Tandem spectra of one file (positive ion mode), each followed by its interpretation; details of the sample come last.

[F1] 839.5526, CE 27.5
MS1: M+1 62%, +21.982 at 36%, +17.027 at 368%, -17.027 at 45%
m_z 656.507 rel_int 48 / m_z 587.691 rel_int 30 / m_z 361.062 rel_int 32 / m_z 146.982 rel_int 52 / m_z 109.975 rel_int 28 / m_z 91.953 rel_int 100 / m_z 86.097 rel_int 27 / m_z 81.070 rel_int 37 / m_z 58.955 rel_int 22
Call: Fragments with one fitting formula: 86.097 C5H12N+, 81.070 C6H9+. Often a marker: 86.097 (leucine or isoleucine immonium); isomers are possible. Formula: undetermined. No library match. Eluted at 8.3 min.

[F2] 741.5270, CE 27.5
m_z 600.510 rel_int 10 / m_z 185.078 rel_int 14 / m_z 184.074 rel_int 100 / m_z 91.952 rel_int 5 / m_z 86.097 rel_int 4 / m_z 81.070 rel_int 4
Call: Ion formula C41H75NO8P+; adduct and structure open. The selected precursor is its M+1 isotope peak. The spectrum may be mixed. Eluted at 8.3 min.

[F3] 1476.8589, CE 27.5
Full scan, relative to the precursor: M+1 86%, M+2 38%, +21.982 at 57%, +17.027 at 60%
m_z 1264.766 rel_int 20 / m_z 1179.386 rel_int 22 / m_z 979.320 rel_int 20 annotation C41H57NO26+• / m_z 854.830 rel_int 20 / m_z 655.162 rel_int 20 / m_z 290.090 rel_int 29 / m_z 264.271 rel_int 72 annotation C18H34N+ / m_z 212.245 rel_int 21 / m_z 204.088 rel_int 100 annotation C8H14NO5+ / m_z 186.078 rel_int 31 annotation C8H12NO4+
Call: Likely formula C73H125N3O27 ([M+H]+, ion C73H126N3O27+). A better scan would help confirm this. Eluted at 8.3 min.

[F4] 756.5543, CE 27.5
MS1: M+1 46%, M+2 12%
m_z 184.074 rel_int 100 annotation C5H15NO4P+ / m_z 86.097 rel_int 4
Call: Likely formula C42H78NO8P ([M+H]+, ion C42H79NO8P+). Likely class: Glycerophospholipids. Eluted at 8.4 min.

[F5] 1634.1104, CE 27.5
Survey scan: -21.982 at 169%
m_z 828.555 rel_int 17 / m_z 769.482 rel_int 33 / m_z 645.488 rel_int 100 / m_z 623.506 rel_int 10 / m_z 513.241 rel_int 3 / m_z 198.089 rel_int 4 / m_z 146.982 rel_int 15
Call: Ion formula C92H160N2NaO16P2+; adduct and structure open. This ion alone may not settle the call. Some main peaks are unassigned, so the spectrum may be mixed. Eluted at 8.4 min.

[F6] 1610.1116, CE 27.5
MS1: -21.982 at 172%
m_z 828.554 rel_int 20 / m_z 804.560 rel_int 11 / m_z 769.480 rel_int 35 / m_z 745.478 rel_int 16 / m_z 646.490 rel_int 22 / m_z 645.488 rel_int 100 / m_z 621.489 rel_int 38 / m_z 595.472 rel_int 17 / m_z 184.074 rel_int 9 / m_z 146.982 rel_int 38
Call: Tentative composition C90H160N2NaO16P2+. This ion alone may not settle the call. Some main peaks are unassigned, so the spectrum may be mixed. Eluted at 8.4 min.

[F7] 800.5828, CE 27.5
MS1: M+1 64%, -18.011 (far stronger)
m_z 184.074 rel_int 100 annotation C5H15NO4P+ / m_z 104.108 rel_int 3 / m_z 91.950 rel_int 8 / m_z 86.097 rel_int 4
Call: Probably PC 36:3;O, C44H82NO9P, as [M+H]+. Eluted at 8.4 min.

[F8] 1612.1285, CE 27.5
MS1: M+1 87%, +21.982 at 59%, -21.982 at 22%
m_z 806.572 rel_int 4 / m_z 184.074 rel_int 100 annotation C5H15NO4P+ / m_z 125.000 rel_int 3
Call: Lipid PC 38:6 (C46H80NO8P, [2M+H]+); chains and positions are not fixed. This ion alone may not settle the call. Eluted at 8.4 min.

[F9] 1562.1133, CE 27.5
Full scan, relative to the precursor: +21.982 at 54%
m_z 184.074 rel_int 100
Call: Tentative composition C86H160N2NaO16P2+. Eluted at 8.4 min.

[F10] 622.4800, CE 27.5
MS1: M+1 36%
m_z 325.233 rel_int 7 / m_z 223.906 rel_int 6 / m_z 184.074 rel_int 100 annotation C5H15NO4P+ / m_z 104.107 rel_int 73 annotation C5H14NO+ / m_z 91.955 rel_int 7 / m_z 91.950 rel_int 20 / m_z 86.097 rel_int 9 annotation C5H12N+
Call: Probably PC O-25:0, C33H68NO7P, as [M+H]+. Eluted at 8.4 min.

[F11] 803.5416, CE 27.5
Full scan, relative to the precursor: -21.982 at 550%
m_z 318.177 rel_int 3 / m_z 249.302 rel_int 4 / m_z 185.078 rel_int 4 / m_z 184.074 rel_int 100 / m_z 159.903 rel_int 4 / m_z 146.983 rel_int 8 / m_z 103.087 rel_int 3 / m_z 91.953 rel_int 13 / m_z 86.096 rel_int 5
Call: Tentative composition C44H78NNaO8P+. The selected precursor is its M+1 isotope peak. Eluted at 8.4 min.

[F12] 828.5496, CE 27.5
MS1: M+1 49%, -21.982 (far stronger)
m_z 769.482 rel_int 13 annotation C43H71NaO8P+ (loss of C3H9N) / m_z 645.489 rel_int 100 / m_z 623.504 rel_int 13 / m_z 146.982 rel_int 83 annotation C2H5NaO4P+ / m_z 95.086 rel_int 4 / m_z 91.953 rel_int 5 / m_z 86.097 rel_int 45 annotation C5H12N+
Call: Likely formula C46H80NO8P ([M+Na]+, ion C46H80NNaO8P+). Likely class: Glycerophospholipids. Eluted at 8.4 min.

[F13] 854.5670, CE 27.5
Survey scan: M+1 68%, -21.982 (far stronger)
m_z 795.500 rel_int 9 annotation C45H73NaO8P+ (loss of C3H9N) / m_z 671.503 rel_int 100 / m_z 649.519 rel_int 11 / m_z 446.527 rel_int 7 / m_z 315.123 rel_int 7 / m_z 295.290 rel_int 7 / m_z 184.074 rel_int 24 / m_z 146.982 rel_int 93 annotation C2H5NaO4P+ / m_z 91.951 rel_int 61 / m_z 86.097 rel_int 44 annotation C5H12N+
Call: Likely formula C48H82NO8P ([M+Na]+, ion C48H82NNaO8P+). Eluted at 8.4 min.

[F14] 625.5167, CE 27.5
m_z 339.292 rel_int 60 annotation C21H39O3+ / m_z 119.086 rel_int 45 annotation C9H11+ / m_z 105.070 rel_int 48 annotation C8H9+ / m_z 95.086 rel_int 100 annotation C7H11+ / m_z 93.070 rel_int 60 annotation C7H9+ / m_z 91.949 rel_int 74 / m_z 91.055 rel_int 52 annotation C7H7+ / m_z 83.086 rel_int 46 annotation C6H11+ / m_z 81.070 rel_int 79 annotation C6H9+ / m_z 67.055 rel_int 65 annotation C5H7+
Call: Likely formula C41H70O5 ([M+H-H2O]+, ion C41H69O4+). Likely class: Glycerolipids. A better scan would help confirm this. Eluted at 8.4 min.

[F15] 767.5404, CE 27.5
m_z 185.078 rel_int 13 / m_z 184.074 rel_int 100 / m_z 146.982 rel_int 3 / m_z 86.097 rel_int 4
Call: Ion formula C41H78NNaO8P+; adduct and structure open. Likely class: Glycerophospholipids. The selected precursor is its M+1 isotope peak. The spectrum may be mixed. Eluted at 8.4 min.

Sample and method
MS platform: Thermo Q Exactive Orbitrap
Sample: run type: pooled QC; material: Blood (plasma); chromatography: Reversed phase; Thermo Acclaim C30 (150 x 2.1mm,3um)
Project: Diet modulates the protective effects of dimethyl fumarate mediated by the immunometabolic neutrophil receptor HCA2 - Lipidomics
